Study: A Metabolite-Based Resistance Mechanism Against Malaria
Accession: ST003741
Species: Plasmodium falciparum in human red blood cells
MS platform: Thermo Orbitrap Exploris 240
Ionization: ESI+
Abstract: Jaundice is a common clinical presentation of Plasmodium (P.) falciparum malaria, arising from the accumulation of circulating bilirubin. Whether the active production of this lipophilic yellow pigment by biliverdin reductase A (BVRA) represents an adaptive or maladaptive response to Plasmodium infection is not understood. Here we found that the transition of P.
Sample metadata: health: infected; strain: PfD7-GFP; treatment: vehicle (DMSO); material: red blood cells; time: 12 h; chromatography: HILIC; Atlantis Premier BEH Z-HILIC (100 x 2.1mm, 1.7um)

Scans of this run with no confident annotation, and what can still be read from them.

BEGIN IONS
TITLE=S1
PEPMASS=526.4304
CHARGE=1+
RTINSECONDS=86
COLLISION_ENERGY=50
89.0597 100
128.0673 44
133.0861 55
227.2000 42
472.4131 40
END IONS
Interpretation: Ion formula probably C27H60NO8+. This scan alone may not settle the call.
Fragment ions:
- m/z 227.2000 C14H27O2+

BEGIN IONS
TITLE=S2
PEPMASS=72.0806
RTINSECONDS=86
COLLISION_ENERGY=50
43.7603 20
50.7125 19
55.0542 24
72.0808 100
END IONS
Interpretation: Ion formula C4H10N+; adduct and structure open. This scan alone may not settle the call.

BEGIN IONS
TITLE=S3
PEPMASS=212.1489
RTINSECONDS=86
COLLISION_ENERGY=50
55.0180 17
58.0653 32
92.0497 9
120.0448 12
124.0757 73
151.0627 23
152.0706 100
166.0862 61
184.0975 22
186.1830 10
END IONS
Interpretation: Ion formula probably C8H22NO5+. This scan alone may not settle the call. Some main peaks are unassigned, so the spectrum may be mixed. The spectrum may be mixed.

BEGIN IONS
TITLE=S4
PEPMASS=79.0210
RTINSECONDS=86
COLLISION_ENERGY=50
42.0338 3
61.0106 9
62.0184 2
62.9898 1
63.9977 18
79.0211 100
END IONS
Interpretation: Likely Dimethyl sulfoxide, C[S+](C)[O-] (C2H6OS, [M+H]+).
Fragment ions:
- m/z 79.0211 C2H7OS+ (precursor)
- m/z 61.0106 C2H5S+ (H2O lost)
Chance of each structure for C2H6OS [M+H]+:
- Dimethyl sulfoxide, C[S+](C)[O-] (0.89)
- other (0.11)

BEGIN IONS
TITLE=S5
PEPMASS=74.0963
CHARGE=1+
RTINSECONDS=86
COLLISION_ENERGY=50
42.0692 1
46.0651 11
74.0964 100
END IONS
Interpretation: Ion formula C4H12N+; adduct and structure open. This scan alone may not settle the call.
Fragment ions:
- m/z 74.0964 C4H12N+ (precursor)
- m/z 46.0651 C2H8N+ (C2H4 lost)

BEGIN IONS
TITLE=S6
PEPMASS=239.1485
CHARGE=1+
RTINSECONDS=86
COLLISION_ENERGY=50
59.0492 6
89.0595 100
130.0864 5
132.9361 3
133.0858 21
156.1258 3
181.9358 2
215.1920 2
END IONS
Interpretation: Likely pentaethylene glycol, OCCOCCOCCOCCOCCO (C10H22O6, [M+H]+).
Fragment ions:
- m/z 133.0858 C6H13O3+ (C4H10O3 lost)
- m/z 89.0595 C4H9O2+ (C6H14O4 lost)
- m/z 59.0492 C3H7O+ (C7H16O5 lost)
Chance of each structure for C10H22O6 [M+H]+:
- pentaethylene glycol, OCCOCCOCCOCCOCCO (0.88)
- other (0.12)

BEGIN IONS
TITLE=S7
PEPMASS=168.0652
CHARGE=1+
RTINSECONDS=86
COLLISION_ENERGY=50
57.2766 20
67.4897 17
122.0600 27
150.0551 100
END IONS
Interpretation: C8H10NO3+; most likely C8H9NO3 as [M+H]+. No structure assigned.
Fragment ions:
- m/z 150.0551 C8H8NO2+ (H2O lost)
- m/z 122.0600 C7H8NO+ (CH2O2 lost)

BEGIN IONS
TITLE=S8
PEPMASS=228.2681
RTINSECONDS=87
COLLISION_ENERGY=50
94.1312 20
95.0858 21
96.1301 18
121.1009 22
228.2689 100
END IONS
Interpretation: Ion formula C15H34N+; adduct and structure open. The spectrum may be mixed.
